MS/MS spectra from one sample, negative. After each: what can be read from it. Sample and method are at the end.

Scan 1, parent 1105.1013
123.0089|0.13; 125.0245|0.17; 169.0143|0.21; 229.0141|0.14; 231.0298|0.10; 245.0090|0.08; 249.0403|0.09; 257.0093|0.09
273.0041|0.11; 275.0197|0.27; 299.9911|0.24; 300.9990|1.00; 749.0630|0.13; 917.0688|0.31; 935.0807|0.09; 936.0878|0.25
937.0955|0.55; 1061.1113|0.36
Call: Tentatively O=C(OC1OC2COC(=O)c3cc(O)c(O)c(O)c3-c3c(cc(O)c(O)c3O)C(=O)OC2C(OC(=O)c2cc(O)c(O)c(O)c2)C1OC(=O)c1cc(O)c(O)c(O)c1)c1cc(O)c(O)c(Oc2c(C(=O)O)cc(O)c(O)c2O)c1 or a related isomer (C48H34O31, [M-H]-). Likely class: Tannins. Confidence 0.52. CE 27.5.
Possible structures for C48H34O31 [M-H]- (probability): Rugosin A, O=C(OC1OC2COC(=O)c3cc(Oc4c(C(=O)O)cc(O)c(O)c4O)c(O)c(O)c3-c3c(cc(O)c(O)c3O)C(=O)OC2C(OC(=O)c2cc(O)c(O)c(O)c2)C1OC(=O)c1cc(O)c(O)c(O)c1)c1cc(O)c(O)c(O)c1: 9%; O=C(OC1OC2COC(=O)c3cc(O)c(O)c(O)c3-c3c(cc(O)c(O)c3O)C(=O)OC2C(OC(=O)c2cc(O)c(O)c(O)c2)C1OC(=O)c1cc(O)c(O)c(O)c1)c1cc(O)c(O)c(Oc2c(C(=O)O)cc(O)c(O)c2O)c1: 3%; other: 88%
Assigned peaks: 125.0245 C6H5O3-; 169.0143 C7H5O5-; 231.0298 C12H7O5-; 249.0403 C12H9O6-; 275.0197 C13H7O7-; 749.0630 C34H21O20-; 917.0688 C41H25O25-; 935.0807 C41H27O26-; 936.0878 C41H28O26-•; 937.0955 C41H29O26-; 1061.1113 C47H33O29- (loss of CO2)

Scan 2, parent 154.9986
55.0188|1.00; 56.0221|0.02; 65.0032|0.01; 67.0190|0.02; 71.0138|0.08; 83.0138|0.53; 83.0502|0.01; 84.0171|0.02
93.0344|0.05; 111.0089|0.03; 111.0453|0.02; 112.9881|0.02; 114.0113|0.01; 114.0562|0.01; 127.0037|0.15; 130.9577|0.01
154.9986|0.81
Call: Best ion formula, uncertain: C6H3O5-. This spectrum alone may not be enough to confirm it. Confidence 0.71. CE 27.5.
Assigned peaks: 55.0188 C3H3O- (loss of C3O4); 71.0138 C3H3O2- (loss of C3O3); 83.0138 C4H3O2- (loss of C2O3); 127.0037 C5H3O4- (loss of CO); 154.9986 precursor

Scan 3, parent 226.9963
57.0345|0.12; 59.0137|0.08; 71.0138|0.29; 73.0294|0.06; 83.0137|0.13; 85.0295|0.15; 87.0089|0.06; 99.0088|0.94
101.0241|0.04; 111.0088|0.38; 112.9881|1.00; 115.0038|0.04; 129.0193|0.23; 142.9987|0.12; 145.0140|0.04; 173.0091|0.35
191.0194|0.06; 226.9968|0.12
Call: C6H8ClO7-; most likely C6H9ClO7 as [M-H]-. No structure assigned. Confidence 0.80. CE 27.5.
Possible structures (probability): O=C1OC(C(O)CO)C2(O)OC12O as [M+Cl]-: 8%; 5-[(1S)-1,2-dihydroxyethyl]-4-hydroperoxyoxolane-2,3-dione, O=C1OC(C(O)CO)C(OO)C1=O as [M+Cl]-: 7%; 5-[(1S)-1,2-dihydroxyethyl]-3,3-dihydroxyoxolane-2,4-dione, O=C1OC(C(O)CO)C(=O)C1(O)O as [M+Cl]-: 6%; O=C(O)C(O)C(O)C(Cl)C(O)C(=O)O as [M-H]- (in silico): 4%; other: 75%
Assigned peaks: 57.0345 C3H5O-; 59.0137 C2H3O2-; 71.0138 C3H3O2-; 73.0294 C3H5O2-; 83.0137 C4H3O2-; 85.0295 C4H5O2-; 87.0089 C3H3O3-; 99.0088 C4H3O3-; 111.0088 C5H3O3-; 112.9881 C4HO4-; 129.0193 C5H5O4- (loss of CH3ClO3); 142.9987 C5H3O5- (loss of CH5ClO2); 145.0140 C5H5O5- (loss of CH3ClO2); 173.0091 C6H5O6- (loss of H3ClO); 191.0194 C6H7O7- (loss of HCl); 226.9968 precursor

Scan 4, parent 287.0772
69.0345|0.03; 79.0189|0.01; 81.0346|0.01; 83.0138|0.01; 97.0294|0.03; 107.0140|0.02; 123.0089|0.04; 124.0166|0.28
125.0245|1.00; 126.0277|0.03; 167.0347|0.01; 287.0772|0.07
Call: Tentatively 2-(2,4-dihydroxyphenoxy)-6-(hydroxymethyl)oxane-3,4,5-triol, OCC1OC(Oc2ccc(O)cc2O)C(O)C(O)C1O or a related isomer (C12H16O8, [M-H]-). Likely class: Organooxygen compounds. Confidence 0.51. CE 27.5.
Possible structures for C12H16O8 [M-H]- (probability): 2-(2,4-dihydroxyphenoxy)-6-(hydroxymethyl)oxane-3,4,5-triol, OCC1OC(Oc2ccc(O)cc2O)C(O)C(O)C1O: 34%; 2-(2,5-dihydroxyphenoxy)-6-(hydroxymethyl)oxane-3,4,5-triol, OCC1OC(Oc2cc(O)ccc2O)C(O)C(O)C1O: 34%; other: 32%
Assigned peaks: 124.0166 C6H4O3-•; 125.0245 C6H5O3-; 287.0772 precursor

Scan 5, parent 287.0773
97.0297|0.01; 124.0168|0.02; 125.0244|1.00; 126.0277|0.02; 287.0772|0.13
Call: Tentatively 2-(2,4-dihydroxyphenoxy)-6-(hydroxymethyl)oxane-3,4,5-triol, OCC1OC(Oc2ccc(O)cc2O)C(O)C(O)C1O or a related isomer (C12H16O8, [M-H]-). Likely class: Organooxygen compounds. Confidence 0.51. CE 27.5.
Possible structures for C12H16O8 [M-H]- (probability): 2-(2,4-dihydroxyphenoxy)-6-(hydroxymethyl)oxane-3,4,5-triol, OCC1OC(Oc2ccc(O)cc2O)C(O)C(O)C1O: 34%; 2-(2,5-dihydroxyphenoxy)-6-(hydroxymethyl)oxane-3,4,5-triol, OCC1OC(Oc2cc(O)ccc2O)C(O)C(O)C1O: 34%; other: 32%
Assigned peaks: 125.0244 C6H5O3-; 287.0772 precursor

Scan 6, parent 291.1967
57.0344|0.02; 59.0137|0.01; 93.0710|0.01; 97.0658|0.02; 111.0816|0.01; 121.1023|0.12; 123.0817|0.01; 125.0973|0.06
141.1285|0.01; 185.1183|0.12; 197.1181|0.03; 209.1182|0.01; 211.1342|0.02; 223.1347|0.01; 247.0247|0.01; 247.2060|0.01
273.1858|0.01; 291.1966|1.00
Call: Likely the lipid FA 18:4;O (C18H28O3, [M-H]-). Confidence 0.81. CE 27.5.
Assigned peaks: 57.0344 C3H5O-; 59.0137 C2H3O2-; 93.0710 C7H9-; 97.0658 C6H9O-; 111.0816 C7H11O-; 121.1023 C9H13-; 123.0817 C8H11O-; 125.0973 C8H13O-; 141.1285 C9H17O-; 185.1183 C10H17O3-; 197.1181 C11H17O3- (loss of C7H10); 209.1182 C12H17O3- (loss of C6H10); 211.1342 C12H19O3- (loss of C6H8); 223.1347 C13H19O3- (loss of C5H8); 247.2060 C17H27O- (loss of CO2); 273.1858 C18H25O2- (loss of H2O); 291.1966 precursor

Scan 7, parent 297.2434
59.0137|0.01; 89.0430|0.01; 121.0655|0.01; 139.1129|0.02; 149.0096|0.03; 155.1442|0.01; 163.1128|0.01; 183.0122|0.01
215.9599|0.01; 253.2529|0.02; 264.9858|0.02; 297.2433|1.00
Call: C18H33O3-; most likely C18H34O3 as [M-H]-. No structure assigned. CE 27.5.

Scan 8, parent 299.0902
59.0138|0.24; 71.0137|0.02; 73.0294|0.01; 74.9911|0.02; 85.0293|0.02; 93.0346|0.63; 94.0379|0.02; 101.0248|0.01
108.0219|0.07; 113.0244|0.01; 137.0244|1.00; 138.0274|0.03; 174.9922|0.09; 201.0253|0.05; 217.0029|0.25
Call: Fragments with one fitting formula: 93.0346 C6H5O-, 59.0138 C2H3O2-. CE 27.5.

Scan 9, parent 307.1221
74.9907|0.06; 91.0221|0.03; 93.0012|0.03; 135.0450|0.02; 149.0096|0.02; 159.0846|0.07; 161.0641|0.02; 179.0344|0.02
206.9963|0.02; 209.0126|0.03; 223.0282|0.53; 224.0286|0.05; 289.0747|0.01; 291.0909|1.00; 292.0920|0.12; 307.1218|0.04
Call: Candidate ion formulas, none certain: C13H23O6S-, score 0.66; C16H20ClN2O2-, score 0.33. If right, neutral C13H24O6S, [M-H]-. If C13H23O6S-: fragment formulas: 291.0909 C12H19O6S-, 223.0282 C7H11O6S-, 159.0846 C8H15OS-, 74.9907 C2H3OS-. CE 27.5.

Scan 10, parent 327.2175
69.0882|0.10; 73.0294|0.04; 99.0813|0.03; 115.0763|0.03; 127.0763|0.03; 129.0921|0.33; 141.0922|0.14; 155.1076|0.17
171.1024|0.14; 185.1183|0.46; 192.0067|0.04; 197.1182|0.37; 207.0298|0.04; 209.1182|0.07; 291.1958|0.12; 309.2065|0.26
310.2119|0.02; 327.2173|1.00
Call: A weak lead: FA 18:2;O3, C18H32O5, [M-H]-. Confidence 0.78. CE 27.5.
Assigned peaks: 73.0294 C3H5O2-; 99.0813 C6H11O-; 115.0763 C6H11O2-; 127.0763 C7H11O2-; 129.0921 C7H13O2-; 141.0922 C8H13O2-; 155.1076 C9H15O2-; 171.1024 C9H15O3-; 185.1183 C10H17O3-; 197.1182 C11H17O3-; 209.1182 C12H17O3-; 291.1958 C18H27O3- (loss of 2 H2O); 309.2065 C18H29O4- (loss of H2O); 327.2173 precursor

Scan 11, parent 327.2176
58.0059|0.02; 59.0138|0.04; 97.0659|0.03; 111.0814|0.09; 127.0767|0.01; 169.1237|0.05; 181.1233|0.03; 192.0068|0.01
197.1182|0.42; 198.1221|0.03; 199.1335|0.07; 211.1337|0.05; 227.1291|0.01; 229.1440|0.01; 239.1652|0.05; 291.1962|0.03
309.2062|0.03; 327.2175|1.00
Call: C18H31O5-; most likely C18H32O5 as [M-H]-. No structure assigned. Likely class: Fatty Acyls. Confidence 1.00. CE 27.5.
Assigned peaks: 59.0138 C2H3O2-; 97.0659 C6H9O-; 111.0814 C7H11O-; 169.1237 C10H17O2-; 181.1233 C11H17O2-; 197.1182 C11H17O3-; 199.1335 C11H19O3-; 211.1337 C12H19O3-; 239.1652 C14H23O3- (loss of C4H8O2); 291.1962 C18H27O3- (loss of 2 H2O); 309.2062 C18H29O4- (loss of H2O); 327.2175 precursor

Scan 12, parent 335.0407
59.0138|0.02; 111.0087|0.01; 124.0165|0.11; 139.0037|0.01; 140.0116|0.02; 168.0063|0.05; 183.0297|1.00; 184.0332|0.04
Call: Tentatively COC(=O)c1cc(O)c(O)c(OC(=O)c2cc(O)c(O)c(O)c2)c1 or a related isomer (C15H12O9, [M-H]-). Likely class: Depsides and depsidones. Confidence 0.51. CE 27.5.
Possible structures for C15H12O9 [M-H]- (probability): COC(=O)c1cc(O)c(O)c(OC(=O)c2cc(O)c(O)c(O)c2)c1: 23%; COC(=O)c1cc(O)c(OC(=O)c2cc(O)c(O)c(O)c2)c(O)c1 (in silico): 7%; other: 70%
Assigned peaks: 124.0165 C6H4O3-•; 183.0297 C8H7O5-

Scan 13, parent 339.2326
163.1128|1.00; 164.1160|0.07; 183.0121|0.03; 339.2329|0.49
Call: Tentatively 2,2`-Methylenebis(6-tert-butyl-p-cresol), Cc1cc(Cc2cc(C)cc(C(C)(C)C)c2O)c(O)c(C(C)(C)C)c1 (C23H32O2, [M-H]-). Likely class: Benzene and substituted derivatives. Confidence 0.51. CE 27.5.
Possible structures for C23H32O2 [M-H]- (probability): 2,2`-Methylenebis(6-tert-butyl-p-cresol), Cc1cc(Cc2cc(C)cc(C(C)(C)C)c2O)c(O)c(C(C)(C)C)c1: 51%; Cc1ccc(C(C)(C)C)c(Cc2c(C(C)(C)C)ccc(C)c2O)c1O: 5%; Cc1cc(O)c(Cc2c(O)cc(C)cc2C(C)(C)C)c(C(C)(C)C)c1: 4%; Cc1cc(O)c(C(C)(C)C)cc1Cc1cc(C(C)(C)C)c(O)cc1C: 4%; Cc1cc(O)c(Cc2cc(C(C)(C)C)c(C)cc2O)cc1C(C)(C)C: 4%; other: 32%
Assigned peaks: 163.1128 C11H15O-; 339.2329 precursor

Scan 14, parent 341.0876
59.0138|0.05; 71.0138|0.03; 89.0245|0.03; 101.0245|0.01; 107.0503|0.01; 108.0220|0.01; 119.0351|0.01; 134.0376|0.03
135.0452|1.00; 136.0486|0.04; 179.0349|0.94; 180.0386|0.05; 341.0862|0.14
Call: Likely Caffeic acid 3-glucoside, O=C(O)C=Cc1ccc(O)c(OC2OC(CO)C(O)C(O)C2O)c1 or a close isomer (C15H18O9, [M-H]-). Likely class: Organooxygen compounds. Confidence 0.87. CE 27.5.
Possible structures for C15H18O9 [M-H]- (probability): Glucocaffeic acid, O=C(O)C=Cc1ccc(OC2OC(CO)C(O)C(O)C2O)c(O)c1: 10%; Caffeic acid hexoside, O=C(C=Cc1ccc(O)c(O)c1)OC1OC(CO)C(O)C(O)C1O: 10%; Caffeic acid 3-glucoside, O=C(O)C=Cc1ccc(O)c(OC2OC(CO)C(O)C(O)C2O)c1: 6%; other: 74%
Assigned peaks: 59.0138 C2H3O2-; 135.0452 C8H7O2-; 179.0349 C9H7O4-; 341.0862 precursor

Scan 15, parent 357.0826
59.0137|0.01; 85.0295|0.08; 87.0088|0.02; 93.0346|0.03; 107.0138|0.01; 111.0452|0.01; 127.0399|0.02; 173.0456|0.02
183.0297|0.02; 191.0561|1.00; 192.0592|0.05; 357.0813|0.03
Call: Tentatively COc1cc(C(=O)OC2CC(O)(C(=O)O)CC(O)C2O)cc(O)c1O or a related isomer (C15H18O10, [M-H]-). Likely class: Organooxygen compounds. Confidence 0.52. CE 27.5.
Possible structures for C15H18O10 [M-H]- (probability): COc1cc(C(=O)OC2CC(O)(C(=O)O)CC(O)C2O)cc(O)c1O: 21%; other: 79%
Assigned peaks: 85.0295 C4H5O2-; 191.0561 C7H11O6-; 357.0813 precursor

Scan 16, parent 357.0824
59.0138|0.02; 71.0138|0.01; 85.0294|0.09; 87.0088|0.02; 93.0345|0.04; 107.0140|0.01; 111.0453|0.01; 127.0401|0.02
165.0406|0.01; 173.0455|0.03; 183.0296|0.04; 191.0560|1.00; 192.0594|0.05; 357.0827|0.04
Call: Tentatively COc1cc(C(=O)OC2CC(O)(C(=O)O)CC(O)C2O)cc(O)c1O or a related isomer (C15H18O10, [M-H]-). Likely class: Organooxygen compounds. Confidence 0.52. CE 27.5.
Possible structures for C15H18O10 [M-H]- (probability): COc1cc(C(=O)OC2CC(O)(C(=O)O)CC(O)C2O)cc(O)c1O: 21%; other: 79%
Assigned peaks: 85.0294 C4H5O2-; 93.0345 C6H5O-; 191.0560 C7H11O6-; 357.0827 precursor

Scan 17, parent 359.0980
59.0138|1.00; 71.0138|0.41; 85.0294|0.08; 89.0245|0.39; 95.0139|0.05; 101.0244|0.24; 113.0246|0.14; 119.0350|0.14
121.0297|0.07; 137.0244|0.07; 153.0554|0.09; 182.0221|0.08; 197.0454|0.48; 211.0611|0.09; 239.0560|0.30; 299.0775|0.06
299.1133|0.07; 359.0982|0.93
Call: Tentatively COc1cc(C(=O)OCC2OC(O)C(O)C(O)C2O)cc(OC)c1O or a related isomer (C15H20O10, [M-H]-). Likely class: Tannins. Confidence 0.64. CE 27.5.
Possible structures for C15H20O10 [M-H]- (probability): COc1cc(C(=O)OCC2OC(O)C(O)C(O)C2O)cc(OC)c1O: 64%; other: 36%
Assigned peaks: 59.0138 C2H3O2-; 71.0138 C3H3O2-; 85.0294 C4H5O2-; 89.0245 C3H5O3-; 95.0139 C5H3O2-; 101.0244 C4H5O3-; 113.0246 C5H5O3-; 119.0350 C4H7O4-; 121.0297 C7H5O2-; 137.0244 C7H5O3-; 153.0554 C8H9O3-; 197.0454 C9H9O5-; 211.0611 C10H11O5-; 239.0560 C11H11O6-; 299.0775 C13H15O8- (loss of C2H4O2); 359.0982 precursor

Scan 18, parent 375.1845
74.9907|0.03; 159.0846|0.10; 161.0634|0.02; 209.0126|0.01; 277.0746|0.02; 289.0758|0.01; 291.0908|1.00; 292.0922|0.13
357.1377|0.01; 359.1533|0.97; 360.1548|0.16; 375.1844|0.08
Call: Candidate ion formulas, none certain: C20H28N2O3P-, score 0.52; C21H28ClN2O2-, score 0.15. If right, neutral C20H29N2O3P, [M-H]-. If C20H28N2O3P-: peaks explained: 359.1533 C19H24N2O3P-, 291.0908 C14H16N2O3P-. CE 27.5.

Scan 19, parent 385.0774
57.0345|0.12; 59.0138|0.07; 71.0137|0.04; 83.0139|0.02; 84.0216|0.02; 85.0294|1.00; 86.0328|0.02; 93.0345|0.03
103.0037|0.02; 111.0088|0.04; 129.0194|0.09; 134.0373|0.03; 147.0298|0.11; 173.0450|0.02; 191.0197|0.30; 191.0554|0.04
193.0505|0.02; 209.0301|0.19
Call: Likely O-Feruloylgalactaric acid, COc1cc(C=CC(=O)OC(C(=O)O)C(O)C(O)C(O)C(=O)O)ccc1O (C16H18O11, [M-H]-). Likely class: Organooxygen compounds. Confidence 0.82. CE 27.5.
Possible structures for C16H18O11 [M-H]- (probability): O-Feruloylgalactaric acid, COc1cc(C=CC(=O)OC(C(=O)O)C(O)C(O)C(O)C(=O)O)ccc1O: 82%; other: 18%
Assigned peaks: 57.0345 C3H5O-; 59.0138 C2H3O2- acetate or sugar cross-ring ion; 71.0137 C3H3O2-; 85.0294 C4H5O2-; 129.0194 C5H5O4-; 147.0298 C5H7O5-; 191.0197 C6H7O7- (*C(C(=O)O)C(O)C(O)C(O)C(=O)O); 209.0301 C6H9O8- (*OC(C(=O)O)C(O)C(O)C(O)C(=O)O)

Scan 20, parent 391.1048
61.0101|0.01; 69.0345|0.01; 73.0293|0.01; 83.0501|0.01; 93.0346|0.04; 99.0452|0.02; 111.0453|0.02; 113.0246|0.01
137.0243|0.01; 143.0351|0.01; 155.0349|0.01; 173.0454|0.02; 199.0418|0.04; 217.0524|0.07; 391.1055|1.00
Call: Fragments with one fitting formula: 155.0349 C7H7O4-, 143.0351 C6H7O4-, 113.0246 C5H5O3-, 111.0453 C6H7O2-, 99.0452 C5H7O2-, 93.0346 C6H5O-, 83.0501 C5H7O-, 73.0293 C3H5O2-, 69.0345 C4H5O-. CE 27.5.

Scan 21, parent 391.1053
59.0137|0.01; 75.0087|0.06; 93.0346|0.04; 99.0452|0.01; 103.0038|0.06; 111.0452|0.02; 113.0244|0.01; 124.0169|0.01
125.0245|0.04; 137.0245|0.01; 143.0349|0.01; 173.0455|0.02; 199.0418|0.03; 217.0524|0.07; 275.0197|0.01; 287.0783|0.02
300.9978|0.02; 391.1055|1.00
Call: Fragments with one fitting formula: 173.0455 C7H9O5-, 143.0349 C6H7O4-, 125.0245 C6H5O3-, 113.0244 C5H5O3-, 111.0452 C6H7O2-, 103.0038 C3H3O4-, 99.0452 C5H7O2-, 93.0346 C6H5O-, 75.0087 C2H3O3-, 59.0137 C2H3O2-. CE 27.5.

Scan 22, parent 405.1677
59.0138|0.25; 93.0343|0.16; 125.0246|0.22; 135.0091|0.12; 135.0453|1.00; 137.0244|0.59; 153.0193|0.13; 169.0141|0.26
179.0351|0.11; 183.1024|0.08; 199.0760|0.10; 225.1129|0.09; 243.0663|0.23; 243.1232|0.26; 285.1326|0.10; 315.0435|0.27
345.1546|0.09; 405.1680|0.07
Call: Fragments with one fitting formula: 125.0246 C6H5O3-, 93.0343 C6H5O-, 59.0138 C2H3O2-. Candidate ion formulas, none certain: C20H25N2O7-, score 0.14. CE 27.5.

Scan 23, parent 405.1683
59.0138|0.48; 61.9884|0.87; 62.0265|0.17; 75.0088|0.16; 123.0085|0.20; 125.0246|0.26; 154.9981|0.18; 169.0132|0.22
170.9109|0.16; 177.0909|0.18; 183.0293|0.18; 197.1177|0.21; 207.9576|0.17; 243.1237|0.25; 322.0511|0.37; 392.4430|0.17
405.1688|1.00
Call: Fragments with one fitting formula: 125.0246 C6H5O3-, 75.0088 C2H3O3-, 59.0138 C2H3O2-. CE 27.5.

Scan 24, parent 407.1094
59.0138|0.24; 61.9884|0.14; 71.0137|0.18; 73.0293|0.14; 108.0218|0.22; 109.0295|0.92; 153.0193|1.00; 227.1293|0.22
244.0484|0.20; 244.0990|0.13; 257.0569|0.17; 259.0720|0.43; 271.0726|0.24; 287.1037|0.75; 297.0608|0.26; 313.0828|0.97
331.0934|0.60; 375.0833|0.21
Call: Losses from the precursor: CH4O to 375.0833. Candidate ion formulas, none certain: C18H19N2O9-, score 0.89. If C18H19N2O9-: peaks explained: 375.0833 C17H15N2O8-, 331.0934 C16H15N2O6-, 313.0828 C16H13N2O5-, 297.0608 C13H13O8-, 287.1037 C15H15N2O4-, 271.0726 C14H11N2O4-, 259.0720 C13H11N2O4-, 257.0569 C13H9N2O4-, 244.0990 C14H14NO3-, 153.0193 C7H5O4-, 109.0295 C6H5O2-, 73.0293 C3H5O2-, 71.0137 C3H3O2-, 59.0138 C2H3O2-. CE 27.5.

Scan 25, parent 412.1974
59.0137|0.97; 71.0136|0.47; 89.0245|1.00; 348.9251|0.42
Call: Best ion formula, uncertain: C20H30NO8-. Confidence 0.72. CE 27.5.
Assigned peaks: 59.0137 C2H3O2-; 71.0136 C3H3O2-; 89.0245 C3H5O3-

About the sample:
Study organism: Bergenia purpurascens
Mass spectrometer: Q Exactive
Project: Reference metabolome of Bergenia purpurascens, several tissues, redundant spectra removed
